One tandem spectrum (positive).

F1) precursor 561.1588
145.027 ... 4% C7H6NaO2+; 163.041 ... 11%; 319.109 ... 3%; 543.146 ... 13% C25H28NaO12+ (loss of H2O); 561.159 ... 100% C25H30NaO13+ (precursor)
What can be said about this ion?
Best ion formula, uncertain: C25H30NaO13+. (p = 0.64). RT = 3.5 min.
Possible structures for C25H30O13 [M+Na]+ (probability): COc1cc(C(O)C(O)COC2OC(COC(=O)C=Cc3ccc(O)c(O)c3)C(O)C(O)C2O)ccc1O, p=0.18; other, p=0.82

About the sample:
Source given for the study: food metagenome
Instrument: maXis
Study design: Untargeted LC-MS/MS foodomics survey of many different foods (plants, meats, fish, teas, nuts) extracted with ethanol. Each sample is a different food item, so the design is a catalogue of food types rather than an intervention.
Method: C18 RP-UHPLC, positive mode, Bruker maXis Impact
Food type: Sage
Material: sage
Extract: ethanol
Setting: food
Data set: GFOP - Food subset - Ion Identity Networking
